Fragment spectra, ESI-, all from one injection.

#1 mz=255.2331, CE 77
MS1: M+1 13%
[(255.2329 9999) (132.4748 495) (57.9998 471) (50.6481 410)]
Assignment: Composition C16H31O2-; not identified further. This scan alone may not settle the call. tR 568 s.

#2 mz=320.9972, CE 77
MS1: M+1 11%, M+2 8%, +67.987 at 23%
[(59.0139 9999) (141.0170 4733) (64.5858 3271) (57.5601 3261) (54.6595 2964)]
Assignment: Likely salt cluster ion: C8H12O8Na2K-. tR 568 s.

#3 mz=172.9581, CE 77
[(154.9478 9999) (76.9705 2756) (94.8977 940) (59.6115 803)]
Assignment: Ion formula probably C2H5O5S2-. This scan alone may not settle the call. tR 568 s.
Annotated peaks: 76.9705 CHO2S- loss of CH4O3S; 154.9478 C2H3O4S2- loss of H2O

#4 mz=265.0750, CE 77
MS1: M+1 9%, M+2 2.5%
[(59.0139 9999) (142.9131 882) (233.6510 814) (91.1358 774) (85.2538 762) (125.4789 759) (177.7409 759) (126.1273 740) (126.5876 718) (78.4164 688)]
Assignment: Ion formula probably C10H17O6S-. tR 569 s.
Annotated peaks: 59.0139 C2H3O2-

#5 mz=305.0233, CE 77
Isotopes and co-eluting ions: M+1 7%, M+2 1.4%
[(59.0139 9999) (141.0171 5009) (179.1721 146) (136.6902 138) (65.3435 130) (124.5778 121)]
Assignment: Likely salt cluster ion: C8H12O8Na3-. This scan alone may not settle the call. tR 569 s.

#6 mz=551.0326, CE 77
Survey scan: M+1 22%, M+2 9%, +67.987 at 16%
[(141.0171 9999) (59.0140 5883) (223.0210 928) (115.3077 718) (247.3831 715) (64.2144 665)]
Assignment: Likely salt cluster ion: C14H21O14Na6-. tR 569 s.

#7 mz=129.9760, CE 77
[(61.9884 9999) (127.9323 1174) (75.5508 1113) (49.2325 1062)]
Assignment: Likely salt cluster ion: CHNO5Na-. This scan alone may not settle the call. tR 570 s.

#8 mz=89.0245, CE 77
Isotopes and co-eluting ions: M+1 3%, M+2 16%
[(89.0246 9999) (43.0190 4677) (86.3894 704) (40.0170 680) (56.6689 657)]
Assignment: Composition C3H5O3-; not identified further. This scan alone may not settle the call. tR 570 s.
Annotated peaks: 43.0190 C2H3O- loss of CH2O2; 89.0246 C3H5O3- precursor

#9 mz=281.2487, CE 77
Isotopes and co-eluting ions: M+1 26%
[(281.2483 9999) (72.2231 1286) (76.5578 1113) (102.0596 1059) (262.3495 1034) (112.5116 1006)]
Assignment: Composition C18H33O2-; not identified further. This scan alone may not settle the call. tR 570 s.

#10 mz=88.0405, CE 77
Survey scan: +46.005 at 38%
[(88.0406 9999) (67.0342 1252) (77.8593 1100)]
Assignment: Composition C3H6NO2-; not identified further. This scan alone may not settle the call. tR 570 s.

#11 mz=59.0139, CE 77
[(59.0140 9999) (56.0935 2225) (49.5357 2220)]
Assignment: Composition C2H3O2-; not identified further. This scan alone may not settle the call. tR 571 s.

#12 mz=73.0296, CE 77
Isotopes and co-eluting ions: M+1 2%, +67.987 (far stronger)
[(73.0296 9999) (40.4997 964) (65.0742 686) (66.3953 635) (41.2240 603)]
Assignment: Ion formula probably C3H5O2-. This scan alone may not settle the call. tR 571 s.

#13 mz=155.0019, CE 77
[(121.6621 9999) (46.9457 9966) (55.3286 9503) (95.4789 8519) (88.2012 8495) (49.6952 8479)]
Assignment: Ion formula probably C3H7O5S-. This scan alone may not settle the call. Much of the strong signal is not assigned to this ion. tR 571 s.

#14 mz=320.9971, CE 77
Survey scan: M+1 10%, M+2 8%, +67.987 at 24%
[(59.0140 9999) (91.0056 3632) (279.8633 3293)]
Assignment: Likely salt cluster ion: C8H12O8Na2K-. This scan alone may not settle the call. tR 572 s.

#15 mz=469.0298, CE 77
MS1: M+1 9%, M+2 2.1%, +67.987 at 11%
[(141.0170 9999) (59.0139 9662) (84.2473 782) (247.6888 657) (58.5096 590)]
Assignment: Likely salt cluster ion: C12H18O12Na5-. tR 573 s.

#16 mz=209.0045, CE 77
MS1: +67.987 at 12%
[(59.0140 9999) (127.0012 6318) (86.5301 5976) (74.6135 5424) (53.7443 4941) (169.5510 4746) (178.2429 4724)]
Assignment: Likely salt cluster ion: C5H7O6Na2-. tR 573 s.

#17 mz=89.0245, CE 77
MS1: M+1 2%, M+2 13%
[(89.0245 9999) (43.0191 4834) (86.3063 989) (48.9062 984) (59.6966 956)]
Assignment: Composition C3H5O3-; not identified further. This scan alone may not settle the call. tR 574 s.
Annotated peaks: 43.0191 C2H3O- loss of CH2O2; 89.0245 C3H5O3- precursor

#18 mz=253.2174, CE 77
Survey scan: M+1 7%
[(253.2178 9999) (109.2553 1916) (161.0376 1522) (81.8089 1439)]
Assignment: Composition C16H29O2-; not identified further. This scan alone may not settle the call. tR 574 s.

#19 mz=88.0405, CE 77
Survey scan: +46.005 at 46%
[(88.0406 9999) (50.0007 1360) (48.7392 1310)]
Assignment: Composition C3H6NO2-; not identified further. This scan alone may not settle the call. tR 574 s.

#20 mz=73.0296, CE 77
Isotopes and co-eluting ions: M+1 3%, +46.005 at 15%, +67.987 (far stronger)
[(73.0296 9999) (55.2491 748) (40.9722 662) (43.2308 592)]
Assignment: Ion formula probably C3H5O2-. This scan alone may not settle the call. tR 574 s.

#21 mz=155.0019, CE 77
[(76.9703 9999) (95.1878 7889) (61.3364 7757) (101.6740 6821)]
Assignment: Ion formula probably C3H7O5S-. This scan alone may not settle the call. Much of the strong signal is not assigned to this ion. tR 575 s.

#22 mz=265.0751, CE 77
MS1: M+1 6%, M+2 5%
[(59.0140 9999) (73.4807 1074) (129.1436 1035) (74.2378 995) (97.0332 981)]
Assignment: Ion formula probably C10H17O6S-. This scan alone may not settle the call. tR 575 s.
Annotated peaks: 59.0140 C2H3O2-

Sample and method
Organism or sample type: Escherichia coli
MS platform: Thermo Orbitrap Exploris 240
Sample metadata: dose: 4x MIC; strain: clinical isolate; material: bacterial cell pellet; time: 2 h
Title: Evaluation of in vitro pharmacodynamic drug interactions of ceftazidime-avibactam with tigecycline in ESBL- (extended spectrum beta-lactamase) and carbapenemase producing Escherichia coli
